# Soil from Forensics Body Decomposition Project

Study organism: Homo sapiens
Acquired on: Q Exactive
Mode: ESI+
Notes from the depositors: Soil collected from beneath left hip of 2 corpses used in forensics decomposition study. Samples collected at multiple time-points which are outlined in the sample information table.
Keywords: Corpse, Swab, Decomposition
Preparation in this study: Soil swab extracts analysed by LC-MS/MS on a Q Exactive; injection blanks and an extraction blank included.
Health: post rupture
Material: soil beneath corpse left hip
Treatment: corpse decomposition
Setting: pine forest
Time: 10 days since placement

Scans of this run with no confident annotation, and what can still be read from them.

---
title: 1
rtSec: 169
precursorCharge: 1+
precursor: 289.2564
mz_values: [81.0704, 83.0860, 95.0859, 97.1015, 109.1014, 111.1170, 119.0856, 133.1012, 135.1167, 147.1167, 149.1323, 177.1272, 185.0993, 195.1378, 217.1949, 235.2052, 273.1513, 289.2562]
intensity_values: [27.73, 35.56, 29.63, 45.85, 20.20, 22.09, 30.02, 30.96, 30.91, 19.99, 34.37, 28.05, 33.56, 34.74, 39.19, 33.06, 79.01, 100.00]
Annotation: Fragments with one fitting formula: 83.0860 C6H11+, 81.0704 C6H9+.

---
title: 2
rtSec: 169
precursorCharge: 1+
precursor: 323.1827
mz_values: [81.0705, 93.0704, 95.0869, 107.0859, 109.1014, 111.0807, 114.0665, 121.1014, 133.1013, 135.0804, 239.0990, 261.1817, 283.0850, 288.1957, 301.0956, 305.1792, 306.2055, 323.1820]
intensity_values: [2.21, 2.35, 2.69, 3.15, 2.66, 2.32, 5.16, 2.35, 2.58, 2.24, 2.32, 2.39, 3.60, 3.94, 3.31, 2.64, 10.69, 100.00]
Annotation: Fragments with one fitting formula: 109.1014 C8H13+, 107.0859 C8H11+, 93.0704 C7H9+, 81.0705 C6H9+.

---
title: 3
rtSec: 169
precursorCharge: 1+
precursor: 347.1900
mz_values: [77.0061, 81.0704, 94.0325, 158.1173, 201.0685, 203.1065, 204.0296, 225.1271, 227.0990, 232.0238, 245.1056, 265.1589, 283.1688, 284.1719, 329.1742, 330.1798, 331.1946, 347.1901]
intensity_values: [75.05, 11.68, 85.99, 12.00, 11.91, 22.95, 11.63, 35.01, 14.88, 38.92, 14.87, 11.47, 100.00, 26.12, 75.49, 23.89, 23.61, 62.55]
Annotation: Fragments with one fitting formula: 81.0704 C6H9+.

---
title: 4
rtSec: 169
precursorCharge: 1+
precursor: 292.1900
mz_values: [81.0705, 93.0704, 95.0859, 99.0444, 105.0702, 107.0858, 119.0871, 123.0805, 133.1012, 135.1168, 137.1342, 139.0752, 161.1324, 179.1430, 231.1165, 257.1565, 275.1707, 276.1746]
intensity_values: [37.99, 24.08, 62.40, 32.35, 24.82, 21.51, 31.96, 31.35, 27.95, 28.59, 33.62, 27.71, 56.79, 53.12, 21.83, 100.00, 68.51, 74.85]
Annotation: Tentative composition C17H26NO3+. This scan alone may not settle the call. (p = 0.83).
Peak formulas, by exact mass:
179.1430 = C12H19O+
161.1324 = C12H17+
139.0752 = C8H11O2+
123.0805 = C8H11O+
107.0858 = C8H11+
105.0702 = C8H9+
99.0444 = C5H7O2+
95.0859 = C7H11+
93.0704 = C7H9+
81.0705 = C6H9+

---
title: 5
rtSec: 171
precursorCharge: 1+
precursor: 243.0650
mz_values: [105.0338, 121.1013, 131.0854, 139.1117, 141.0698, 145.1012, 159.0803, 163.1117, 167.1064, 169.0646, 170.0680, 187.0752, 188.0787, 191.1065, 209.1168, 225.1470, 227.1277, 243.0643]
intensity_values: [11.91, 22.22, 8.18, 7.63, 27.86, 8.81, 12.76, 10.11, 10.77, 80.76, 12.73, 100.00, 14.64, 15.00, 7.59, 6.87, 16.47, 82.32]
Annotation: C14H11O4+; most likely C14H10O4 as [M+H]+. No structure assigned. (p = 0.80).
Peak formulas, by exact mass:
243.0643 = C14H11O4+ (precursor)
187.0752 = C12H11O2+ (loss of C2O2)
169.0646 = C12H9O+ (loss of C2H2O3)
159.0803 = C11H11O+ (loss of C3O3)
141.0698 = C11H9+
105.0338 = C7H5O+
Ranked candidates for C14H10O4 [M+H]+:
3-(5-formyl-2-hydroxyphenyl)-4-hydroxybenzaldehyde, O=Cc1ccc(O)c(-c2cc(C=O)ccc2O)c1: 0.10
4-(4-formyl-2-hydroxyphenyl)-3-hydroxybenzaldehyde, O=Cc1ccc(-c2ccc(C=O)cc2O)c(O)c1: 0.05
other: 0.85

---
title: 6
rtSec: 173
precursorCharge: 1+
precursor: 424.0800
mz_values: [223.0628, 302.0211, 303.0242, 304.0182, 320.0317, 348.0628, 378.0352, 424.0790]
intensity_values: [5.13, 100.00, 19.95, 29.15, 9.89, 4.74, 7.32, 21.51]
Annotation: Tentatively CCOC(=O)c1c(COCC(=O)O)nc(CO)c(C(=O)O)c1-c1ccccc1Cl or a related isomer (C19H18ClNO8, [M+H]+). Class: Benzene and substituted derivatives. (p = 0.52).
Peak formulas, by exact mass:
424.0790 = C19H19ClNO8+ (precursor)
348.0628 = C17H15ClNO5+ (loss of C2H4O3)
320.0317 = C15H11ClNO5+
302.0211 = C15H9ClNO4+
Ranked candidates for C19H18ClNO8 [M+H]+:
CCOC(=O)c1c(COCC(=O)O)nc(CO)c(C(=O)O)c1-c1ccccc1Cl: 0.27
CCOC(=O)c1c(COCC(=O)O)nc(C)c(C(=O)O)c1-c1c(O)cccc1Cl (in silico): 0.04
other: 0.69

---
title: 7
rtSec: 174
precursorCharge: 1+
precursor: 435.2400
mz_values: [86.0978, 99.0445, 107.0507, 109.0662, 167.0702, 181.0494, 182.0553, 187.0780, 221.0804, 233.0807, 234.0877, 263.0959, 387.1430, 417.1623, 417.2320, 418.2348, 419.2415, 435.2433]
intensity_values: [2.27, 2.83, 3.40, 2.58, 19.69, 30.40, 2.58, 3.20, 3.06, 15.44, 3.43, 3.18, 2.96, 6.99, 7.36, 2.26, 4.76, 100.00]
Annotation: Precursor loses H2O to 417.2320.

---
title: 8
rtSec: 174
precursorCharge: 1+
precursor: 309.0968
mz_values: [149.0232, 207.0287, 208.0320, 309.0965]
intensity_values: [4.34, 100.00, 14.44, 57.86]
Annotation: C15H17O7+; most likely C15H16O7 as [M+H]+. No structure assigned. (p = 0.79).
Peak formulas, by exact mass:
309.0965 = C15H17O7+ (precursor)
207.0287 = C10H7O5+
149.0232 = C8H5O3+
Ranked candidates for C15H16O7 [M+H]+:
CC(C)(O)C(O)COc1c2c(cc3oc(=O)ccc13)OCO2: 0.33
CC(C)(O)C(O)COc1cc2c(c3oc(=O)ccc13)OCO2: 0.07
CC(C)(O)C(O)COc1cc2oc(=O)ccc2c2c1OCO2: 0.05
CC(C)(O)C(O)COc1c2c(cc3ccc(=O)oc13)OCO2: 0.03
other: 0.52

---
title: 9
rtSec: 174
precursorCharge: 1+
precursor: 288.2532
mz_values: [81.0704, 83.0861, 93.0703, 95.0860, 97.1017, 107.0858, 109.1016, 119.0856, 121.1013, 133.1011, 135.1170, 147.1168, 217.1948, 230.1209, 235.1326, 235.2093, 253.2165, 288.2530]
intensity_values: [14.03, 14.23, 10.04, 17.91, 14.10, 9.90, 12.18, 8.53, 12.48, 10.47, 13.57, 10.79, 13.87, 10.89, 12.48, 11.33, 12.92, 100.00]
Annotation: Tentative composition C16H34NO3+. (p = 0.88).
Peak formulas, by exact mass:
288.2530 = C16H34NO3+ (precursor)
253.2165 = C16H29O2+ (loss of H2O + NH3)
217.1948 = C16H25+ (loss of H9NO3)
119.0856 = C9H11+
109.1016 = C8H13+
107.0858 = C8H11+
97.1017 = C7H13+
95.0860 = C7H11+
93.0703 = C7H9+
83.0861 = C6H11+
81.0704 = C6H9+

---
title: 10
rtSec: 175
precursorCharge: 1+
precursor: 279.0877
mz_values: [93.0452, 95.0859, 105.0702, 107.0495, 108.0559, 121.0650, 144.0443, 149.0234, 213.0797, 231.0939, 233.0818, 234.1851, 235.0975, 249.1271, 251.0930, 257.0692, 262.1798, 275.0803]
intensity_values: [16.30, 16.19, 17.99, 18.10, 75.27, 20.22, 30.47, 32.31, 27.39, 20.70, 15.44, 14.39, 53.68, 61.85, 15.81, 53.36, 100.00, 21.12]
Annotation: Precursor loses CO to 251.0930, CO2 to 235.0975, CH2O2 to 233.0818. Fragments with one fitting formula: 105.0702 C8H9+, 95.0859 C7H11+.

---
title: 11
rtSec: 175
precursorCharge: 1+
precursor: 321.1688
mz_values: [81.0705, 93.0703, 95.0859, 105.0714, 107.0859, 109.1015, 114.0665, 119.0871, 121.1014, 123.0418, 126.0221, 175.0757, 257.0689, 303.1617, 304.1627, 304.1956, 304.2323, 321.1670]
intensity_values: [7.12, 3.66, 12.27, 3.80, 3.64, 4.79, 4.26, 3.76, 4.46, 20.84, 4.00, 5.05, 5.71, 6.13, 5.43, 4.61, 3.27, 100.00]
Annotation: Fragments with one fitting formula: 109.1015 C8H13+, 107.0859 C8H11+, 95.0859 C7H11+, 93.0703 C7H9+, 81.0705 C6H9+.

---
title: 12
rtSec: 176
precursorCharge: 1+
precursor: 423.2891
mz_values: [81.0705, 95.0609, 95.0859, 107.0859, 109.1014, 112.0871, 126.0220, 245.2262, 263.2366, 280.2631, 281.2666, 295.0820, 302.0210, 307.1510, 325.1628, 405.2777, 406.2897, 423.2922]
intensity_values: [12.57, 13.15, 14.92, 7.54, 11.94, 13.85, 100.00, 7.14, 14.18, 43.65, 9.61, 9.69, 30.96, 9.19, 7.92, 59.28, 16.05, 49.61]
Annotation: Fragments with one fitting formula: 109.1014 C8H13+, 107.0859 C8H11+, 95.0859 C7H11+, 95.0609 C5H7N2+, 81.0705 C6H9+. Formula candidates: C21H39N6OS+ (78% of fragment height).

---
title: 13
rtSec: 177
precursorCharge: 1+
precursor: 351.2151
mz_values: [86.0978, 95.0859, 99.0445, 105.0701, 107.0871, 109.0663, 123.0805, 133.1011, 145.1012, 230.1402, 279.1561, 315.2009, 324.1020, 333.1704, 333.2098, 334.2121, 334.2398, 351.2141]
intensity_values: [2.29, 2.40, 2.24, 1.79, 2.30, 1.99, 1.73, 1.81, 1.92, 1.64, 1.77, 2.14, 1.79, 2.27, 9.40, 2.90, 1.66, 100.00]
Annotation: Fragments with one fitting formula: 105.0701 C8H9+, 95.0859 C7H11+.

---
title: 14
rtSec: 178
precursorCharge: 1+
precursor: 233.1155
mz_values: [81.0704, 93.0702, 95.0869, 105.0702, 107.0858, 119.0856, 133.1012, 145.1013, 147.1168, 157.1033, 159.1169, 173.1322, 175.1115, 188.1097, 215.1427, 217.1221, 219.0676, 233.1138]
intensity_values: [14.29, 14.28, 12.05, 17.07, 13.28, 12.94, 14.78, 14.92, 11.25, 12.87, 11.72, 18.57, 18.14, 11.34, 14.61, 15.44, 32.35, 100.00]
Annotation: C12H18NaO3+; most likely C12H18O3 as [M+Na]+. No structure assigned. (p = 0.77).
Peak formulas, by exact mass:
233.1138 = C12H18NaO3+ (precursor)
175.1115 = C12H15O+ (loss of H3NaO2)
119.0856 = C9H11+
107.0858 = C8H11+
105.0702 = C8H9+
93.0702 = C7H9+
81.0704 = C6H9+

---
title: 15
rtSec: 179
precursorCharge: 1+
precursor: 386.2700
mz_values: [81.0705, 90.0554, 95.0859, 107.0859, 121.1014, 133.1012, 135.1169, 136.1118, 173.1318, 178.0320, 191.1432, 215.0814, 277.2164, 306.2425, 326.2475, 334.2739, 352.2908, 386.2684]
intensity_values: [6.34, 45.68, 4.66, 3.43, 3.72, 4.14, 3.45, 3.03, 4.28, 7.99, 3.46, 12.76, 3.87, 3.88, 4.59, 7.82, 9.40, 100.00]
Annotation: Fragments with one fitting formula: 136.1118 C9H14N+, 107.0859 C8H11+, 95.0859 C7H11+, 90.0554 C3H8NO2+, 81.0705 C6H9+. Formula candidates: C24H36NO3+ (73% of fragment height); C21H40NO3S+ (75% of fragment height). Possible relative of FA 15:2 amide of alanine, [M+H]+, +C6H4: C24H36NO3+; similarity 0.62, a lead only.

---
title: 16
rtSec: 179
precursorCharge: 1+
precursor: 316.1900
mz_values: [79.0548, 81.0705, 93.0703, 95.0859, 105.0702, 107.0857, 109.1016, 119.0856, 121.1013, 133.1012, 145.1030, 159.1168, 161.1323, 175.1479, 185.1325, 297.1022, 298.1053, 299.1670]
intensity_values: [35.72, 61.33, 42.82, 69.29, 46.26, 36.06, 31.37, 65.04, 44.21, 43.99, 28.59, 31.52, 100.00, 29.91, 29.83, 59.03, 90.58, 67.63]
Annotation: Fragments with one fitting formula: 161.1323 C12H17+, 119.0856 C9H11+, 109.1016 C8H13+, 107.0857 C8H11+, 105.0702 C8H9+, 95.0859 C7H11+, 93.0703 C7H9+, 81.0705 C6H9+, 79.0548 C6H7+.

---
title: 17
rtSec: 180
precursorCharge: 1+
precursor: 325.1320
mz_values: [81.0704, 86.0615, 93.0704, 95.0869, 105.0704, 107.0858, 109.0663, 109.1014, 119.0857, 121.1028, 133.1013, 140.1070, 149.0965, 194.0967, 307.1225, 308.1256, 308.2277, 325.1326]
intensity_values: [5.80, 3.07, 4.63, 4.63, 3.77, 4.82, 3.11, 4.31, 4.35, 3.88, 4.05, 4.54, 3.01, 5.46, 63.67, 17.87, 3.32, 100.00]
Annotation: Precursor loses H2O to 307.1225. Fragments with one fitting formula: 119.0857 C9H11+, 109.1014 C8H13+, 107.0858 C8H11+, 105.0704 C8H9+, 93.0704 C7H9+, 81.0704 C6H9+. Formula candidates: C15H22N2O4P+ (76% of fragment height).

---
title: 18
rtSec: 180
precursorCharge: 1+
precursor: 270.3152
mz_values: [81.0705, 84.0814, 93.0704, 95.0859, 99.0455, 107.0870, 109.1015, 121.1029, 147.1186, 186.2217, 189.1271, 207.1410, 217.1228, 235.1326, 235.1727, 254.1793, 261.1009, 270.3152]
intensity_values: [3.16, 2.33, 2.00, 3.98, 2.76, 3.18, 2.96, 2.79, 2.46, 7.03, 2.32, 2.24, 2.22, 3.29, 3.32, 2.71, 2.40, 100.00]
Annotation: Tentative composition C18H40N+.

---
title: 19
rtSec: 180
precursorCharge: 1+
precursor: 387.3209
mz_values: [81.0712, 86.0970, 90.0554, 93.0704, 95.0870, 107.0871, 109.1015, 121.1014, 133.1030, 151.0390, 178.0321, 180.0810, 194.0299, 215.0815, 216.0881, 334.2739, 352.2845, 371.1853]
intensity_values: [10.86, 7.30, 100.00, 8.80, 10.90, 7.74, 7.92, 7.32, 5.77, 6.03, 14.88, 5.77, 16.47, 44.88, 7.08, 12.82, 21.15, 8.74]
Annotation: Precursor loses H2O + NH3 to 352.2845. Fragments with one fitting formula: 109.1015 C8H13+, 93.0704 C7H9+, 90.0554 C3H8NO2+, 86.0970 C5H12N+.

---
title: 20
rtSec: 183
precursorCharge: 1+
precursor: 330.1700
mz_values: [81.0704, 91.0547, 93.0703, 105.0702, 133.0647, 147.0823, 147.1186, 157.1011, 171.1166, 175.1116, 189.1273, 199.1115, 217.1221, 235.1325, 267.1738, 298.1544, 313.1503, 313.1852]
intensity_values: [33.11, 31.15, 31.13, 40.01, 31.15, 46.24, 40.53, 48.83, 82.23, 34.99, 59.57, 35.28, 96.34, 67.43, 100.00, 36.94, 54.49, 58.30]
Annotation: The ion is C19H24NO4+. (p = 0.98).
Peak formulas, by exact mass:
235.1325 = C14H19O3+ (loss of C5H5NO)
217.1221 = C14H17O2+
199.1115 = C14H15O+
189.1273 = C13H17O+
175.1116 = C12H15O+
171.1166 = C13H15+
157.1011 = C12H13+
133.0647 = C9H9O+
105.0702 = C8H9+
93.0703 = C7H9+
91.0547 = C7H7+
81.0704 = C6H9+

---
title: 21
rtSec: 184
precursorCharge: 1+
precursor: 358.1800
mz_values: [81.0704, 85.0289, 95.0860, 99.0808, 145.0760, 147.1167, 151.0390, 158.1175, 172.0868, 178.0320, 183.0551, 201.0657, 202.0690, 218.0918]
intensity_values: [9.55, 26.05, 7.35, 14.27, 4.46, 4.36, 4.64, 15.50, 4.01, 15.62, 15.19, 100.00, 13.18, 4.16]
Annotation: Fragments with one fitting formula: 95.0860 C7H11+, 85.0289 C4H5O2+, 81.0704 C6H9+.

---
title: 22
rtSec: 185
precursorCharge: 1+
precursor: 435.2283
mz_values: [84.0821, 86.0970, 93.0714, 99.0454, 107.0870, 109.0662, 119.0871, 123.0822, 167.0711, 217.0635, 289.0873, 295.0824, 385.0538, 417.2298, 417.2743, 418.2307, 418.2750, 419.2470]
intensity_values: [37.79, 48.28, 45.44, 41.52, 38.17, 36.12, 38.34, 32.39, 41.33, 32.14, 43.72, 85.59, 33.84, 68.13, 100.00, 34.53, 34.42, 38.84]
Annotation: Fragments with one fitting formula: 86.0970 C5H12N+. Possible markers: 86.0970 (leucine or isoleucine immonium).

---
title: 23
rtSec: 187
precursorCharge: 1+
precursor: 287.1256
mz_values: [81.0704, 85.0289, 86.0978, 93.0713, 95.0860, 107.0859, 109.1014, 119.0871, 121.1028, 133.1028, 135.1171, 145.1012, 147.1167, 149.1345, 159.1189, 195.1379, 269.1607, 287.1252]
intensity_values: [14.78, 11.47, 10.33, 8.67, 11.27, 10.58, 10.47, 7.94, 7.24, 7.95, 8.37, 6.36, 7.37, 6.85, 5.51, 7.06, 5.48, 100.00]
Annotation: Fragments with one fitting formula: 109.1014 C8H13+, 107.0859 C8H11+, 95.0860 C7H11+, 85.0289 C4H5O2+, 81.0704 C6H9+.

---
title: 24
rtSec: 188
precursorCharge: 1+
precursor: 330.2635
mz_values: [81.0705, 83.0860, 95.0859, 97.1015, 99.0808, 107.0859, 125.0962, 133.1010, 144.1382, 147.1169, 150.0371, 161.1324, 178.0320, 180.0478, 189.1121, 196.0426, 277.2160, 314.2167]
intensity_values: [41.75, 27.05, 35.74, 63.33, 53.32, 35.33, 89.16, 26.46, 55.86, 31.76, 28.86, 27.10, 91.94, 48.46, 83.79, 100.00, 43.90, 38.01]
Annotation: Tentative composition C18H36NO4+. (p = 0.84).
Peak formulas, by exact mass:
277.2160 = C18H29O2+ (loss of 2 H2O + NH3)
189.1121 = C9H17O4+
161.1324 = C12H17+
125.0962 = C8H13O+
107.0859 = C8H11+
99.0808 = C6H11O+
97.1015 = C7H13+
95.0859 = C7H11+
83.0860 = C6H11+
81.0705 = C6H9+

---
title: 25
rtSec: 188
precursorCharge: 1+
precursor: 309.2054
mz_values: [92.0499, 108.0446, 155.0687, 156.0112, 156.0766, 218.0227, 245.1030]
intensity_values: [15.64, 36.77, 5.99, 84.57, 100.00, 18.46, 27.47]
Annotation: The ion is C18H29O4+. This scan alone may not settle the call. Some main peaks are unassigned, so the spectrum may be mixed.
